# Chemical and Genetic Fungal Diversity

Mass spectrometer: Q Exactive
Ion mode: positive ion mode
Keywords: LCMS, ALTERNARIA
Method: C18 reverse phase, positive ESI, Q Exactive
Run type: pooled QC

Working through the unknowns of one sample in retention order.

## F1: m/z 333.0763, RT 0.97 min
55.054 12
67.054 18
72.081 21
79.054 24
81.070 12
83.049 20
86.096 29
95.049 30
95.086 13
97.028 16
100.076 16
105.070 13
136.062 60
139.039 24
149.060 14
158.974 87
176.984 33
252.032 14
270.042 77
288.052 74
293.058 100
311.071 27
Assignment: Fragments with one fitting formula: 139.039 C7H7O3+, 105.070 C8H9+, 95.086 C7H11+, 86.096 C5H12N+, 81.070 C6H9+, 79.054 C6H7+, 72.081 C4H10N+, 67.054 C5H7+, 55.054 C4H7+. No formula scored well. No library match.

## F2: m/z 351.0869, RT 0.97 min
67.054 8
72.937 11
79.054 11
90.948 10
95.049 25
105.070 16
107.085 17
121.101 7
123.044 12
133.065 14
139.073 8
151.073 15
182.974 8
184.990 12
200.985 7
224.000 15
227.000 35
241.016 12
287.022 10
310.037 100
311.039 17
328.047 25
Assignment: Probably not a sample metabolite as such: iron adduct ion, FeC16H23O5+. Confidence 0.59.

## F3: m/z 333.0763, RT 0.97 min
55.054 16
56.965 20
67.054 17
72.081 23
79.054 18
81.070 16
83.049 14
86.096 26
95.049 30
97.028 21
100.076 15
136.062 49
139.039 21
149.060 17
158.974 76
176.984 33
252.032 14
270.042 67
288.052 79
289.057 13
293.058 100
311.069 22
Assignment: Fragments with one fitting formula: 86.096 C5H12N+, 81.070 C6H9+, 79.054 C6H7+, 72.081 C4H10N+, 67.054 C5H7+, 55.054 C4H7+. No formula scored well. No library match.

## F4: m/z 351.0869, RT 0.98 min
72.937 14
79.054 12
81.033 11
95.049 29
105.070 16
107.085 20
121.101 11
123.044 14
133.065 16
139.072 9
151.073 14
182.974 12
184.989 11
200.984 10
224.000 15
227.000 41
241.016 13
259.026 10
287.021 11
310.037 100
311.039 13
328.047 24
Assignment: Probably not a sample metabolite as such: iron adduct ion, FeC16H23O5+. Confidence 0.59.

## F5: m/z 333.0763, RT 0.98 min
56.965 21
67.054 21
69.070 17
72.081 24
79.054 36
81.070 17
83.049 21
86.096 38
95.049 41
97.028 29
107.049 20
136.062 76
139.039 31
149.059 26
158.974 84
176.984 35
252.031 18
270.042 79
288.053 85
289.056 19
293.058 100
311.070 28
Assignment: Fragments with one fitting formula: 139.039 C7H7O3+, 86.096 C5H12N+, 81.070 C6H9+, 79.054 C6H7+, 72.081 C4H10N+, 69.070 C5H9+, 67.054 C5H7+. No formula scored well. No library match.

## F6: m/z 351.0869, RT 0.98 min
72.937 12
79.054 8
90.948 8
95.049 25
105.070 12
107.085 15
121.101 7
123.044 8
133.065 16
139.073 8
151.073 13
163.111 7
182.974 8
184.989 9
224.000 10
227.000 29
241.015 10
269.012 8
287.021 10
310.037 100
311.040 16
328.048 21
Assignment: Probably not a sample metabolite as such: iron adduct ion, FeC16H23O5+. Confidence 0.59.

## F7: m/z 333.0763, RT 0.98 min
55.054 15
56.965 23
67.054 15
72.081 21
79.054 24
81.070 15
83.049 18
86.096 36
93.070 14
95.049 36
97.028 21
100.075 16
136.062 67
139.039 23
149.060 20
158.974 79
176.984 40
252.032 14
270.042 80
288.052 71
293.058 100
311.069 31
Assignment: Fragments with one fitting formula: 93.070 C7H9+, 86.096 C5H12N+, 81.070 C6H9+, 79.054 C6H7+, 72.081 C4H10N+, 67.054 C5H7+, 55.054 C4H7+. No formula scored well. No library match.

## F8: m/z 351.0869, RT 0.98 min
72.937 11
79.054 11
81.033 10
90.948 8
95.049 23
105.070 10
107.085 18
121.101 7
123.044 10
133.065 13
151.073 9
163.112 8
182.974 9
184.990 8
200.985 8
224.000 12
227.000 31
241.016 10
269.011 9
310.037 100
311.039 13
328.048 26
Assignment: Probably not a sample metabolite as such: iron adduct ion, FeC16H23O5+. Confidence 0.59.

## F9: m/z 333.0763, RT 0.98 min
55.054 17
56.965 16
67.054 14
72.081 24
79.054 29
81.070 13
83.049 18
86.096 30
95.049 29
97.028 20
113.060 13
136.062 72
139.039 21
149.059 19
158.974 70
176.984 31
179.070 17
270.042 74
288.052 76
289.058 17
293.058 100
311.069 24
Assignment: Fragments with one fitting formula: 86.096 C5H12N+, 81.070 C6H9+, 79.054 C6H7+, 72.081 C4H10N+, 67.054 C5H7+, 55.054 C4H7+. No formula scored well. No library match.

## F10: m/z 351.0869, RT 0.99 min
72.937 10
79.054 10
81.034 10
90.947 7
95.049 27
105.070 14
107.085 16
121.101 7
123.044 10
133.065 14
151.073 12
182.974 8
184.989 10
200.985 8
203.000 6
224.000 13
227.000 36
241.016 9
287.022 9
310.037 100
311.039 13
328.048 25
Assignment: Probably not a sample metabolite as such: iron adduct ion, FeC16H23O5+. Confidence 0.59.

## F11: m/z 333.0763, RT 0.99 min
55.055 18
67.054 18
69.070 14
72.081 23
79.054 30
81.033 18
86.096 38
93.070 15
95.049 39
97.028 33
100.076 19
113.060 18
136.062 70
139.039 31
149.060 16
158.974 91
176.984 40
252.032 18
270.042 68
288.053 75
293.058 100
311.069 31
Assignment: Fragments with one fitting formula: 113.060 C6H9O2+, 100.076 C5H10NO+, 93.070 C7H9+, 86.096 C5H12N+, 79.054 C6H7+, 72.081 C4H10N+, 69.070 C5H9+, 67.054 C5H7+, 55.055 C4H7+. No formula scored well. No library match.

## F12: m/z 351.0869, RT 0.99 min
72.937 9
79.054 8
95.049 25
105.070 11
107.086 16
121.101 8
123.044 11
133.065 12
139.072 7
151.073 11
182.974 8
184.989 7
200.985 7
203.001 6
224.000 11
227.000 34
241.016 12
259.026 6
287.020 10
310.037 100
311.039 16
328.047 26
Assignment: Probably not a sample metabolite as such: iron adduct ion, FeC16H23O5+. Confidence 0.59.

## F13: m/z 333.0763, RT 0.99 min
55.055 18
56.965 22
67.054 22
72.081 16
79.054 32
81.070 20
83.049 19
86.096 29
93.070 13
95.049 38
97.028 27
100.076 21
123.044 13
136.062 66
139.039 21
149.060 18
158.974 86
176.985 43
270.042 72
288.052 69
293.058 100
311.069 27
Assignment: Fragments with one fitting formula: 93.070 C7H9+, 86.096 C5H12N+, 81.070 C6H9+, 79.054 C6H7+, 72.081 C4H10N+, 67.054 C5H7+, 55.055 C4H7+. No formula scored well. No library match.

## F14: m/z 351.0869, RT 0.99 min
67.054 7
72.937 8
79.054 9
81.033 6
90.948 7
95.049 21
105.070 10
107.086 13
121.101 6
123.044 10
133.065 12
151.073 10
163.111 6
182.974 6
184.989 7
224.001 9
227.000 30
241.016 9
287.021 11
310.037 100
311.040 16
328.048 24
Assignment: Probably not a sample metabolite as such: iron adduct ion, FeC16H23O5+. Confidence 0.59.

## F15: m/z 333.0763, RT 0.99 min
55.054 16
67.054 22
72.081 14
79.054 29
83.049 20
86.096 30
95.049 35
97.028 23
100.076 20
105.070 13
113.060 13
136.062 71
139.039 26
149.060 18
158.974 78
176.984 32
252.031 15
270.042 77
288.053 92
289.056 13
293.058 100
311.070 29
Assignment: Fragments with one fitting formula: 139.039 C7H7O3+, 105.070 C8H9+, 100.076 C5H10NO+, 86.096 C5H12N+, 79.054 C6H7+, 72.081 C4H10N+, 67.054 C5H7+, 55.054 C4H7+. No formula scored well. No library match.
